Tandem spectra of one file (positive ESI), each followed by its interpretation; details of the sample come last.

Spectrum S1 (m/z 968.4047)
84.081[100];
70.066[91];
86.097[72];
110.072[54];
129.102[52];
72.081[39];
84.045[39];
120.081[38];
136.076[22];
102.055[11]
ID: Fragments with one fitting formula: 120.081 C8H10N+, 110.072 C5H8N3+, 102.055 C4H8NO2+, 86.097 C5H12N+, 84.081 C5H10N+, 84.045 C4H6NO+, 72.081 C4H10N+, 70.066 C4H8N+. Possible markers: 120.081 (phenylalanine immonium), 110.072 (histidine immonium), 86.097 (leucine or isoleucine immonium). Retention 364 s.

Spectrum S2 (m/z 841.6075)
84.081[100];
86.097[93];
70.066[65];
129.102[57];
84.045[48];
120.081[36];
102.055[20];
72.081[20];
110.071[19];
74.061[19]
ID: Fragments with one fitting formula: 120.081 C8H10N+, 110.071 C5H8N3+, 102.055 C4H8NO2+, 86.097 C5H12N+, 84.081 C5H10N+, 84.045 C4H6NO+, 74.061 C3H8NO+, 72.081 C4H10N+, 70.066 C4H8N+. Possible markers: 120.081 (phenylalanine immonium), 110.071 (histidine immonium), 86.097 (leucine or isoleucine immonium). Retention 370 s.

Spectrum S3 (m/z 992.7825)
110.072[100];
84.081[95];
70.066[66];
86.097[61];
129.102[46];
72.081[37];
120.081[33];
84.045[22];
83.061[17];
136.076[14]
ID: Fragments with one fitting formula: 136.076 C8H10NO+, 120.081 C8H10N+, 110.072 C5H8N3+, 86.097 C5H12N+, 84.081 C5H10N+, 84.045 C4H6NO+, 83.061 C4H7N2+, 72.081 C4H10N+, 70.066 C4H8N+. Possible markers: 120.081 (phenylalanine immonium), 110.072 (histidine immonium), 86.097 (leucine or isoleucine immonium). Retention 364 s.

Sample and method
MS platform: Q Exactive Plus
Run type: pooled QC
Method: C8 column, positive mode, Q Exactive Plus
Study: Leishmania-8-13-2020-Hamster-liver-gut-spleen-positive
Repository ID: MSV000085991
